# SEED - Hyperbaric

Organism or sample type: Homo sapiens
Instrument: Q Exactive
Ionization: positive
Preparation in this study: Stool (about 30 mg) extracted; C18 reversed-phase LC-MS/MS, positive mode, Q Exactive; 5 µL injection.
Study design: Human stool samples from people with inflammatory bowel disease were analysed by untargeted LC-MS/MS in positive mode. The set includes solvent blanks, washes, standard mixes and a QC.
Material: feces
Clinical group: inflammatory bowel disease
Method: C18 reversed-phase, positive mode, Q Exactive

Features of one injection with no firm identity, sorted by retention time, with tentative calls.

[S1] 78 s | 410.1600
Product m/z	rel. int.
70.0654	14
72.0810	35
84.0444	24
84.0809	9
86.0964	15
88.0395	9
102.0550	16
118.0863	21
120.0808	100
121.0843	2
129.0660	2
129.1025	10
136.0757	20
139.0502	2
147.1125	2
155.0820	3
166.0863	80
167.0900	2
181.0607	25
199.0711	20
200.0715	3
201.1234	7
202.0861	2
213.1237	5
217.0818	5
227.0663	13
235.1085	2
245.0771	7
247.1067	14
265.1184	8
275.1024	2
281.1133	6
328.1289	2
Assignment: By mass alone: 136.0757 C8H10NO+, 120.0808 C8H10N+, 118.0863 C5H12NO2+, 84.0444 C4H6NO+, 72.0810 C4H10N+.

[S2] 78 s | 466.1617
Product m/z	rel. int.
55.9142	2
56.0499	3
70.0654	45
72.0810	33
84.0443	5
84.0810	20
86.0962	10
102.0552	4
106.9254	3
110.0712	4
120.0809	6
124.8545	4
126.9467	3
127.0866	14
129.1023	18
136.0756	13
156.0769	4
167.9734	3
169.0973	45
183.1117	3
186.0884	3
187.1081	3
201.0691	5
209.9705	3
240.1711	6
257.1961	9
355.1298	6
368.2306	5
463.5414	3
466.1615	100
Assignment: By mass alone: 169.0973 C8H13N2O2+, 129.1023 C6H13N2O+, 84.0810 C5H10N+, 72.0810 C4H10N+, 70.0654 C4H8N+. Ranked ion formulas (unconfirmed): C24H24N3O7+ (score 0.10, explains 86%).

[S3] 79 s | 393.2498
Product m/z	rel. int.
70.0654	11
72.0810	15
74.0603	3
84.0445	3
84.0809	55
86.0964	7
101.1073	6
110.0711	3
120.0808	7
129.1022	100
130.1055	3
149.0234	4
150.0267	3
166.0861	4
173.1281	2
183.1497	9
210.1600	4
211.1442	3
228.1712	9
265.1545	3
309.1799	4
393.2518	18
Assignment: Fragment formulas: 129.1022 C6H13N2O+, 84.0809 C5H10N+, 72.0810 C4H10N+, 70.0654 C4H8N+. [M+H]+ of C20H32N4O4; probably Val-Lys-Phe, CC(C)C(N)C(=O)NC(CCCCN)C(=O)NC(Cc1ccccc1)C(=O)O or a near isomer.
Structure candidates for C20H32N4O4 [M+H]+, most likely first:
  Val-Lys-Phe, CC(C)C(N)C(=O)NC(CCCCN)C(=O)NC(Cc1ccccc1)C(=O)O 74%
  other 26%

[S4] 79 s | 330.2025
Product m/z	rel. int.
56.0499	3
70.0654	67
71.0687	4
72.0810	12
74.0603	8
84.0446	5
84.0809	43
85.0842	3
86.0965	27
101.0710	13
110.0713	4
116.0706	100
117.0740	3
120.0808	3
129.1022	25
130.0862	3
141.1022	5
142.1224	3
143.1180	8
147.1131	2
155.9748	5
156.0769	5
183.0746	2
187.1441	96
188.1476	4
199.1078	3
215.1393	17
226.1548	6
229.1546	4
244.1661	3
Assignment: Likely formula C15H27N3O5 ([M+H]+, ion C15H28N3O5+).
Structure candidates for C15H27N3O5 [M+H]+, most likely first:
  Thr-Ile-Pro, CCC(C)C(NC(=O)C(N)C(C)O)C(=O)N1CCCC1C(=O)O 17%
  Thr-Leu-Pro, CC(C)CC(NC(=O)C(N)C(C)O)C(=O)N1CCCC1C(=O)O 9%
  other 74%

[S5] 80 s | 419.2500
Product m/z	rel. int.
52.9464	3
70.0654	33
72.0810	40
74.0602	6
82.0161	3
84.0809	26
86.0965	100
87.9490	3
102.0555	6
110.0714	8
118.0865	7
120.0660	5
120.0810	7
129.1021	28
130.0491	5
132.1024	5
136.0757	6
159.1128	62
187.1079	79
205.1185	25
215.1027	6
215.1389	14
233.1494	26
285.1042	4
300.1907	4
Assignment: Best ion formula, uncertain: C18H35N4O7+. This ion alone may not settle the call.

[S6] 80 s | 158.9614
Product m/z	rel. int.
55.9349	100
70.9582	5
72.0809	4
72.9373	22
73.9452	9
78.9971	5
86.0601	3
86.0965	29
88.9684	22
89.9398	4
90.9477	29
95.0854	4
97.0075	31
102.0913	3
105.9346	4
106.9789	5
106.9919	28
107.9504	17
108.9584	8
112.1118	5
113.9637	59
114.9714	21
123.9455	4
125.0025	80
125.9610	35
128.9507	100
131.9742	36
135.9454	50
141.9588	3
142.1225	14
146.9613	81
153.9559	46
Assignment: Reads as inorganic or metal-containing ion.

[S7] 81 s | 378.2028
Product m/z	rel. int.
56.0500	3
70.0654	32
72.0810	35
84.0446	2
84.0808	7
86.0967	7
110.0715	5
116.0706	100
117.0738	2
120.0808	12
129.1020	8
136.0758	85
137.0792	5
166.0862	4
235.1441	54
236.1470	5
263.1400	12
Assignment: Tentatively Tyr-Val-Pro, CC(C)C(NC(=O)C(N)Cc1ccc(O)cc1)C(=O)N1CCCC1C(=O)O or a related isomer (C19H27N3O5, [M+H]+).
Structure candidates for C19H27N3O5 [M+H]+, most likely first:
  Val-Tyr-Pro, CC(C)C(N)C(=O)NC(Cc1ccc(O)cc1)C(=O)N1CCCC1C(=O)O 27%
  Tyr-Val-Pro, CC(C)C(NC(=O)C(N)Cc1ccc(O)cc1)C(=O)N1CCCC1C(=O)O 20%
  other 53%

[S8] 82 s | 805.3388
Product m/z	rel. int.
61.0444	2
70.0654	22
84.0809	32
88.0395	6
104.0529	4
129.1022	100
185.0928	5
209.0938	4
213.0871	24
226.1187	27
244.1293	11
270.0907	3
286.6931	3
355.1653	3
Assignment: Fragments: 226.1187 C10H16N3O3+, 129.1022 C6H13N2O+, 84.0809 C5H10N+, 70.0654 C4H8N+. Best ion formula, uncertain: C32H53N8O14S+.

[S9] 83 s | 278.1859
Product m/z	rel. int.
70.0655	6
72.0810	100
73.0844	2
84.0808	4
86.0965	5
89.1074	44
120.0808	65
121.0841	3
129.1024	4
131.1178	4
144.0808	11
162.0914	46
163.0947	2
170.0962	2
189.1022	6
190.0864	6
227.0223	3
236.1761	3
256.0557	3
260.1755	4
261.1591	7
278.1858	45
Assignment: Likely 2-acetamido-N-(4-aminobutyl)-3-phenylpropanamide, CC(=O)NC(Cc1ccccc1)C(=O)NCCCCN (C15H23N3O2, [M+H]+).
Structure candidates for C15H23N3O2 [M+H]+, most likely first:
  2-acetamido-N-(4-aminobutyl)-3-phenylpropanamide, CC(=O)NC(Cc1ccccc1)C(=O)NCCCCN 74%
  other 26%

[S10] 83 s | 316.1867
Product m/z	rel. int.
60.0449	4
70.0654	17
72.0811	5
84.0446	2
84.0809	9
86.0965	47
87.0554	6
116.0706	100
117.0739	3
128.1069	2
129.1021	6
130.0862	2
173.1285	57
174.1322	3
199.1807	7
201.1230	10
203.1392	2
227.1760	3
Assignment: Tentatively Ser-Leu-Pro, CC(C)CC(NC(=O)C(N)CO)C(=O)N1CCCC1C(=O)O or a related isomer (C14H25N3O5, [M+H]+).
Structure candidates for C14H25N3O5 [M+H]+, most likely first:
  Ser-Ile-Pro, CCC(C)C(NC(=O)C(N)CO)C(=O)N1CCCC1C(=O)O 17%
  Ser-Leu-Pro, CC(C)CC(NC(=O)C(N)CO)C(=O)N1CCCC1C(=O)O 5%
  Ile-Ser-Pro, CCC(C)C(N)C(=O)NC(CO)C(=O)N1CCCC1C(=O)O 5%
  other 73%

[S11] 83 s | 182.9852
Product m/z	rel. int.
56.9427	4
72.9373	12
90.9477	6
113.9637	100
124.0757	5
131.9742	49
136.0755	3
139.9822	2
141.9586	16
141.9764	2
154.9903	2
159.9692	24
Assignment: Reads as inorganic or metal-containing ion.

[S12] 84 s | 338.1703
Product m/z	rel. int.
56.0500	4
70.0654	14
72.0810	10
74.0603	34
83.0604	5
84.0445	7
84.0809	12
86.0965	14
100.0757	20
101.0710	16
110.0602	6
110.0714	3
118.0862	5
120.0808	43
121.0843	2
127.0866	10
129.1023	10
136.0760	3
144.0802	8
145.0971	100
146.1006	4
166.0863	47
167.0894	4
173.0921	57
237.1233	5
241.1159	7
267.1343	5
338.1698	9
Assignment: Assigned ions: 173.0921 C7H13N2O3+, 145.0971 C6H13N2O2+. Tentatively Thr-Ala-Phe, CC(NC(=O)C(N)C(C)O)C(=O)NC(Cc1ccccc1)C(=O)O or a related isomer (C16H23N3O5, [M+H]+).
Structure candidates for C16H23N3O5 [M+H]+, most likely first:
  Thr-Ala-Phe, CC(NC(=O)C(N)C(C)O)C(=O)NC(Cc1ccccc1)C(=O)O 27%
  Ala-Thr-Phe, CC(N)C(=O)NC(C(=O)NC(Cc1ccccc1)C(=O)O)C(C)O 5%
  other 68%

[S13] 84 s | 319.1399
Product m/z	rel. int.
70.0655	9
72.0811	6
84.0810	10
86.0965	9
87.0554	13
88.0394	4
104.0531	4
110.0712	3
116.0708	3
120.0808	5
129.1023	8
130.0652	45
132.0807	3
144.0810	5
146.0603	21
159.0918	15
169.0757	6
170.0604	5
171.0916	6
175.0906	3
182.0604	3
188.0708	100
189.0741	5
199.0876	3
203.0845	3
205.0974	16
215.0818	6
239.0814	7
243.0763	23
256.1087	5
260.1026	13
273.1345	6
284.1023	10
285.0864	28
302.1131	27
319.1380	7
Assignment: Precursor loses NH3 to 302.1131. [M+H]+ of C15H18N4O4; probably Asn-Trp, NC(=O)CC(N)C(=O)NC(Cc1c[nH]c2ccccc12)C(=O)O or a near isomer. Class: Carboxylic acids and derivatives.
Structure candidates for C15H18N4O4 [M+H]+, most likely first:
  Asn-Trp, NC(=O)CC(N)C(=O)NC(Cc1c[nH]c2ccccc12)C(=O)O 74%
  other 26%

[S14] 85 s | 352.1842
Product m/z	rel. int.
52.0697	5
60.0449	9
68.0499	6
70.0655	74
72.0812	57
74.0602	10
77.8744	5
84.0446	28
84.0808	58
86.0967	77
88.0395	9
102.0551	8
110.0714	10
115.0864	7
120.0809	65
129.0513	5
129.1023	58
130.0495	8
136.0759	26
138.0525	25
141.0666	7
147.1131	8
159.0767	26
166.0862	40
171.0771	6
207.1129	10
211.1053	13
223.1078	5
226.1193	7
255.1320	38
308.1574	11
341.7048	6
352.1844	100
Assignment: Likely formula C15H27N3O5 ([M+Na]+, ion C15H27N3NaO5+).

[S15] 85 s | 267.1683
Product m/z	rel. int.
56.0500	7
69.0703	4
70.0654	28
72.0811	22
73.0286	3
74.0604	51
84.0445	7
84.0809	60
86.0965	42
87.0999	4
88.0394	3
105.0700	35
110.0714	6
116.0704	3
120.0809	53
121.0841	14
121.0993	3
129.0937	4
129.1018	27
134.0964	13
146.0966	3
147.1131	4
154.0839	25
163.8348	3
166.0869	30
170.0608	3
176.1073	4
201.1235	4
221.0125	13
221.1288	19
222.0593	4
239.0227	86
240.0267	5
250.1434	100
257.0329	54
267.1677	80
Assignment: Composition C12H24N2NaO3+; not identified further. A better scan would help confirm this.
